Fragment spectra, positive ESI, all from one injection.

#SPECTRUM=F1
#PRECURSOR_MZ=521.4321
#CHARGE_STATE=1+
128.1434(72) [C8H18N+]
147.0803(41) [C10H11O+]
161.0960(130) [C11H13O+]
175.1116(103) [C12H15O+]
189.1272(49) [C13H17O+]
374.3415(999) [C25H44NO+]
392.2791(280) [C23H38NO4+]
END
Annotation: Ion formula probably C31H57N2O4+. Observed at 6.0 min.

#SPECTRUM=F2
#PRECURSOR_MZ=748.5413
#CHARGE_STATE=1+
75.0447(498) [C3H7O2+]
91.0394(66) [C3H7O3+]
97.0652(242) [C6H9O+]
99.0808(310) [C6H11O+]
101.0964(69) [C6H13O+]
113.0599(403) [C6H9O2+]
115.0756(984) [C6H11O2+]
117.0912(733) [C6H13O2+]
131.0703(52) [C6H11O3+]
133.0859(999) [C6H13O3+]
173.1171(751) [C9H17O3+]
175.1328(251) [C9H19O3+]
191.1277(555) [C9H19O4+]
231.1588(108) [C12H23O4+]
233.1746(60) [C12H25O4+]
249.1695(264) [C12H25O5+]
307.2112(175) [C15H31O6+]
365.2539(75) [C18H37O7+]
END
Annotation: Likely formula C36H74O14 ([M+NH4]+, ion C36H78NO14+). Observed at 6.0 min.

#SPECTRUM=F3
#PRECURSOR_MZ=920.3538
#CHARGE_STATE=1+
89.0602(683) [C4H9O2+]
133.0859(275) [C6H13O3+]
149.0233(999) [C8H5O3+]
177.1120(85) [C8H17O4+]
193.0495(652) [C10H9O4+]
237.0755(265) [C12H13O5+]
281.1017(289) [C14H17O6+]
325.1280(86) [C16H21O7+]
473.1440(210) [C24H25O10+]
561.1960(41) [C28H33O12+]
END
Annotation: Likely formula C44H54O20 ([M+NH4]+, ion C44H58NO20+). Class: Benzene and substituted derivatives. Observed at 6.0 min.

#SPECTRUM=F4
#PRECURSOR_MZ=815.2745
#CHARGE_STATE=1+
89.0602(373) [C4H9O2+]
133.0859(101) [C6H13O3+]
149.0232(999) [C8H5O3+]
193.0495(694) [C10H9O4+]
237.0755(243) [C12H13O5+]
281.1017(256) [C14H17O6+]
473.1439(222) [C24H25O10+]
END
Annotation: Likely formula C40H46O18 ([M+H]+, ion C40H47O18+). Observed at 6.0 min.
Chance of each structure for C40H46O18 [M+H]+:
O=C(OCCOCCO)c1ccc(C(=O)OCCOCCOC(=O)c2ccc(C(=O)OCCOCCOC(=O)c3ccc(C(=O)OCCOCCO)cc3)cc2)cc1, p=13%
O=C(OCCOCCO)c1ccccc1C(=O)OCCOCCOC(=O)c1ccccc1C(=O)OCCOCCOC(=O)c1ccccc1C(=O)OCCOCCO (in silico), p=4%
O=C(OCCOCCOCCO)c1ccccc1C(=O)OCCOC(=O)c1ccccc1C(=O)OCCOC(=O)c1ccccc1C(=O)OCCOCCOCCO (in silico), p=3%
none of these, p=80%

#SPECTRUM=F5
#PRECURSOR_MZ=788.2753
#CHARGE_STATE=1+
89.0602(348) [C4H9O2+]
133.0859(127) [C6H13O3+]
149.0232(999) [C8H5O3+]
193.0495(850) [C10H9O4+]
237.0755(336) [C12H13O5+]
281.1017(627) [C14H17O6+]
429.1176(54) [C22H21O9+]
473.1439(208) [C24H25O10+]
517.1705(58) [C26H29O11+]
END
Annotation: Likely formula C38H42O17 ([M+NH4]+, ion C38H46NO17+). Observed at 6.0 min.

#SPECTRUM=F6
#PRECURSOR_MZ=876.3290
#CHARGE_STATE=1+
89.0602(586) [C4H9O2+]
133.0860(297) [C6H13O3+]
149.0233(999) [C8H5O3+]
193.0495(735) [C10H9O4+]
237.0755(274) [C12H13O5+]
281.1018(385) [C14H17O6+]
325.1280(56) [C16H21O7+]
473.1441(213) [C24H25O10+]
517.1702(119) [C26H29O11+]
END
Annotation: Likely formula C42H50O19 ([M+NH4]+, ion C42H54NO19+). Observed at 6.0 min.
Chance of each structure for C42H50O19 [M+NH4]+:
O=C(OCCOCCO)c1ccccc1C(=O)OCCOCCOC(=O)c1ccccc1C(=O)OCCOCCOC(=O)c1ccccc1C(=O)OCCOCCOCCO (in silico), p=15%
none of these, p=85%

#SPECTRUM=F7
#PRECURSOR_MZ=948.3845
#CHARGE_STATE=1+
89.0602(579) [C4H9O2+]
133.0859(233) [C6H13O3+]
149.0233(999) [C8H5O3+]
177.1122(83) [C8H17O4+]
193.0495(510) [C10H9O4+]
237.0755(219) [C12H13O5+]
281.1017(331) [C14H17O6+]
325.1275(70) [C16H21O7+]
473.1445(197) [C24H25O10+]
END
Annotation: Ion formula probably C46H62NO20+. Observed at 6.0 min.

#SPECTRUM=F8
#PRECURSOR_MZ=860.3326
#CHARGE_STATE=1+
89.0602(363) [C4H9O2+]
133.0859(98) [C6H13O3+]
149.0233(999) [C8H5O3+]
193.0495(446) [C10H9O4+]
237.0755(175) [C12H13O5+]
281.1017(270) [C14H17O6+]
473.1439(302) [C24H25O10+]
709.2136(49)
END
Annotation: Ion formula probably C42H54NO18+. Observed at 6.1 min.

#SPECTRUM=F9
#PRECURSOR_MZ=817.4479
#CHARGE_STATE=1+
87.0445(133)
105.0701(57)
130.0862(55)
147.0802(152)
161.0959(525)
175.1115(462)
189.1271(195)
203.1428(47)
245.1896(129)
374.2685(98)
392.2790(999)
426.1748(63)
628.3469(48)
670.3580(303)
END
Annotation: By mass alone: 105.0701 C8H9+, 87.0445 C4H7O2+. No confident formula. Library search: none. Observed at 6.1 min.

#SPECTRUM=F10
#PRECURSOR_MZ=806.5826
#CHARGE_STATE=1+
75.0447(569) [C3H7O2+]
91.0393(63) [C3H7O3+]
97.0652(244) [C6H9O+]
99.0808(363) [C6H11O+]
101.0965(85) [C6H13O+]
113.0599(355) [C6H9O2+]
115.0756(999) [C6H11O2+]
117.0912(802) [C6H13O2+]
131.0703(60) [C6H11O3+]
133.0859(913) [C6H13O3+]
173.1171(748) [C9H17O3+]
175.1327(289) [C9H19O3+]
191.1276(482) [C9H19O4+]
231.1591(124) [C12H23O4+]
233.1746(73) [C12H25O4+]
249.1694(219) [C12H25O5+]
307.2112(140) [C15H31O6+]
365.2531(57) [C18H37O7+]
END
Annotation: Likely formula C39H80O15 ([M+NH4]+, ion C39H84NO15+). Observed at 6.1 min.

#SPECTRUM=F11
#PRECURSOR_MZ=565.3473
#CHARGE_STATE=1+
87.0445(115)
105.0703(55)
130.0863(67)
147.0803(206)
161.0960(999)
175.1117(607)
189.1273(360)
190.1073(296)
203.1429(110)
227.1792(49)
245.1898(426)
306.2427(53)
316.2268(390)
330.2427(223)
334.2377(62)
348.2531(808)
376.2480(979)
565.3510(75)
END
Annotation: By mass alone: 105.0703 C8H9+, 87.0445 C4H7O2+. Formula candidates: C30H49N2O8+, score 0.10. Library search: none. Observed at 6.1 min.

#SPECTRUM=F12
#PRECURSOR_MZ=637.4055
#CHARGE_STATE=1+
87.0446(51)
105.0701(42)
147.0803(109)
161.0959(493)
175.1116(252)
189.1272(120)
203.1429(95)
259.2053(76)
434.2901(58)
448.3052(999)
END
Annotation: By mass alone: 87.0446 C4H7O2+. Formula candidates: C32H62O10P+, score 0.13; C34H57N2O9+, score 0.08. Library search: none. Observed at 6.1 min.

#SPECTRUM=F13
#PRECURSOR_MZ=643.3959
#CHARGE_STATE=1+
105.0701(51) [C8H9+]
147.0803(170) [C10H11O+]
149.0596(72) [C9H9O2+]
161.0960(565) [C11H13O+]
175.1117(518) [C12H15O+]
189.1273(235) [C13H17O+]
203.1429(58) [C14H19O+]
245.1900(145) [C17H25O+]
392.2792(999) [C23H38NO4+]
434.2898(145) [C25H40NO5+]
454.2948(312) [C28H40NO4+]
496.3052(428) [C30H42NO5+]
END
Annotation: Ion formula probably C36H55N2O8+. Observed at 6.1 min.

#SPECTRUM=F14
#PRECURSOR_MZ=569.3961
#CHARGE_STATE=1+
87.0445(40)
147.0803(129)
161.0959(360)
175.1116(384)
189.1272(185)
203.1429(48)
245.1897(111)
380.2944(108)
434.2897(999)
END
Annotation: Formula candidates: C34H53N2O5+, score 0.16. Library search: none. Observed at 6.2 min.

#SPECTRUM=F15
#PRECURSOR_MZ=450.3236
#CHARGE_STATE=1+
76.0399(95) [C2H6NO2+]
87.0445(224) [C4H7O2+]
107.0858(61) [C8H11+]
130.0862(120) [C6H12NO2+]
135.0439(59) [C8H7O2+]
135.1167(69) [C10H15+]
158.0811(62) [C7H12NO3+]
163.0752(189) [C10H11O2+]
177.0908(287) [C11H13O2+]
190.1073(484) [C8H16NO4+]
191.1064(672) [C12H15O2+]
205.1222(214) [C13H17O2+]
211.1482(62) [C16H19+]
215.1791(105) [C16H23+]
261.1847(999) [C17H25O2+]
321.2572(167) [C24H33+]
339.2677(220) [C24H35O+]
414.2998(677) [C26H40NO3+]
END
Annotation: [M+H]+ of C26H43NO5; probably glycodeoxycholic acid, CC(CCC(=O)NCC(=O)O)C1CCC2C3CCC4CC(O)CCC4(C)C3CC(O)C12C or a near isomer. Class: Steroids and steroid derivatives. This scan alone may not settle the call. Observed at 6.2 min.
Chance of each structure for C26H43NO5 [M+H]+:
glycodeoxycholic acid, CC(CCC(=O)NCC(=O)O)C1CCC2C3CCC4CC(O)CCC4(C)C3CC(O)C12C, p=43%
Glycoursodeoxycholic acid, CC(CCC(=O)NCC(=O)O)C1CCC2C3C(O)CC4CC(O)CCC4(C)C3CCC12C, p=4%
none of these, p=53%

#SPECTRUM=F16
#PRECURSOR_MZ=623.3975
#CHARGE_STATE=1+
87.0445(90) [C4H7O2+]
105.0701(75) [C8H9+]
119.0857(51) [C9H11+]
133.1012(61) [C10H13+]
147.0803(245) [C10H11O+]
151.0754(49) [C9H11O2+]
161.0960(801) [C11H13O+]
163.1115(40) [C11H15O+]
165.0908(46) [C10H13O2+]
175.1117(549) [C12H15O+]
189.1272(307) [C13H17O+]
203.1430(81) [C14H19O+]
245.1898(176) [C17H25O+]
392.2792(409) [C23H38NO4+]
434.2830(999) [C29H38O3+•]
476.3366(291)
END
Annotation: Ion formula probably C32H55N4O8+. This scan alone may not settle the call. Observed at 6.2 min.

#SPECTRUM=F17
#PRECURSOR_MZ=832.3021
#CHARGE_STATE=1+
87.0446(46) [C4H7O2+]
89.0602(357) [C4H9O2+]
133.0860(90) [C6H13O3+]
149.0233(999) [C8H5O3+]
161.0959(134) [C11H13O+]
162.0990(44)
175.1116(69) [C12H15O+]
193.0495(553) [C10H9O4+]
237.0756(205) [C12H13O5+]
281.1017(274) [C14H17O6+]
406.2947(138) [C24H40NO4+]
407.2984(152)
473.1440(311) [C24H25O10+]
517.1708(42) [C26H29O11+]
685.3765(77)
709.2119(51)
END
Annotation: Likely formula C40H46O18 ([M+NH4]+, ion C40H50NO18+). Observed at 6.2 min.
Chance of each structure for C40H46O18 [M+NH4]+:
O=C(OCCOCCO)c1ccc(C(=O)OCCOCCOC(=O)c2ccc(C(=O)OCCOCCOC(=O)c3ccc(C(=O)OCCOCCO)cc3)cc2)cc1, p=10%
O=C(OCCOCCO)c1ccccc1C(=O)OCCOCCOC(=O)c1ccccc1C(=O)OCCOCCOC(=O)c1ccccc1C(=O)OCCOCCO (in silico), p=6%
O=C(OCCOCCOCCO)c1ccccc1C(=O)OCCOC(=O)c1ccccc1C(=O)OCCOC(=O)c1ccccc1C(=O)OCCOCCOCCO (in silico), p=3%
none of these, p=81%

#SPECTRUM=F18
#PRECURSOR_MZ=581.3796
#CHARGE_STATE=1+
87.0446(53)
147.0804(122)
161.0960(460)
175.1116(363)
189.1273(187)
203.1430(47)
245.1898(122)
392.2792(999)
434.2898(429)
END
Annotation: By mass alone: 87.0446 C4H7O2+. Formula candidates: C31H53N2O8+, score 0.19. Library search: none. Observed at 6.2 min.

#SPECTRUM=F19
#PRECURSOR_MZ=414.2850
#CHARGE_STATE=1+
87.0445(999) [C4H7O2+]
99.0444(87) [C5H7O2+]
130.0863(57) [C6H12NO2+]
216.1229(438) [C10H18NO4+]
225.1847(417) [C14H25O2+]
267.1223(70)
354.2633(67) [C20H36NO4+]
414.2846(267) [C22H40NO6+ precursor]
END
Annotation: Ion formula probably C22H40NO6+. Observed at 6.2 min.

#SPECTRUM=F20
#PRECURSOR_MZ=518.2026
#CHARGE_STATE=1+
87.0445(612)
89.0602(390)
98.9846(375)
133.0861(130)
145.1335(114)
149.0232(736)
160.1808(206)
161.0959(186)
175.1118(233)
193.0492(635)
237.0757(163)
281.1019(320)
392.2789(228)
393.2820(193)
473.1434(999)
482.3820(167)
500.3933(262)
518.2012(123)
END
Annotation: By mass alone: 160.1808 C8H22N3+, 89.0602 C4H9O2+, 87.0445 C4H7O2+. No confident formula. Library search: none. Observed at 6.2 min.

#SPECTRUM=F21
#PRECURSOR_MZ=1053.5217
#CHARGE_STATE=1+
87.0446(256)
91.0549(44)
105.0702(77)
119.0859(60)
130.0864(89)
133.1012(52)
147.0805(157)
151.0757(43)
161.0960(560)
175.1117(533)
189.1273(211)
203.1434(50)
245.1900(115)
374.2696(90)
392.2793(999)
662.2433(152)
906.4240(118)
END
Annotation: By mass alone: 133.1012 C10H13+, 119.0859 C9H11+, 105.0702 C8H9+, 87.0446 C4H7O2+. No confident formula. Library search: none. Observed at 6.2 min.

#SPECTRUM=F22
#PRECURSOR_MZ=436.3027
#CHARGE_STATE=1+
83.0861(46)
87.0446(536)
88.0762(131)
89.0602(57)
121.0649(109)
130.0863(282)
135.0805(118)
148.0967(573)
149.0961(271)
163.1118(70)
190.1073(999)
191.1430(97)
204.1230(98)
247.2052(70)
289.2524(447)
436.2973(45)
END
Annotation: By mass alone: 148.0967 C6H14NO3+, 89.0602 C4H9O2+, 88.0762 C4H10NO+, 87.0446 C4H7O2+. No confident formula. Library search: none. Observed at 6.2 min.

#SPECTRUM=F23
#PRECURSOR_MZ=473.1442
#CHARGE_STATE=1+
89.0602(295) [C4H9O2+]
133.0859(89) [C6H13O3+]
149.0232(999) [C8H5O3+]
193.0495(866) [C10H9O4+]
237.0755(238) [C12H13O5+]
281.1017(169) [C14H17O6+]
473.1438(95) [C24H25O10+ precursor]
END
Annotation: [M+H]+ of C24H24O10; a weak lead is O=C1OCCOCCOC(=O)c2ccccc2C(=O)OCCOCCOC(=O)c2ccccc21 or something close to it. Observed at 6.2 min.
Chance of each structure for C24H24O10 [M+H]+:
O=C1OCCOCCOC(=O)c2ccccc2C(=O)OCCOCCOC(=O)c2ccccc21, p=26%
O=C1OCCOCCOC(=O)c2ccc(cc2)C(=O)OCCOCCOC(=O)c2ccc1cc2, p=10%
none of these, p=64%

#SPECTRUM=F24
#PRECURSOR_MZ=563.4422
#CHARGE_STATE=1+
128.1434(78) [C8H18N+]
147.0802(44) [C10H11O+]
161.0959(121) [C11H13O+]
175.1116(139) [C12H15O+]
189.1271(58) [C13H17O+]
374.3412(999) [C25H44NO+]
434.2894(76) [C25H40NO5+]
END
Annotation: Ion formula probably C33H59N2O5+. This scan alone may not settle the call. Observed at 6.3 min.

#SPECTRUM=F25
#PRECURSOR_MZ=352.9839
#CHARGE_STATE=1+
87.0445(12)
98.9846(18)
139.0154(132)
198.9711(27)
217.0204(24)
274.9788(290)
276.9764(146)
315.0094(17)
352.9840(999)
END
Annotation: Reads as inorganic or metal-containing ion. Observed at 6.3 min.

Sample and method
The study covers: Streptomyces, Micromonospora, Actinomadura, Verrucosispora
Acquired on: Q Exactive
This injection: extract: ethyl acetate; strain: PTE-004; medium: medium A1; material: bacterial culture crude extract; method: Q Exactive, C18, positive mode; time: 7 days
Project: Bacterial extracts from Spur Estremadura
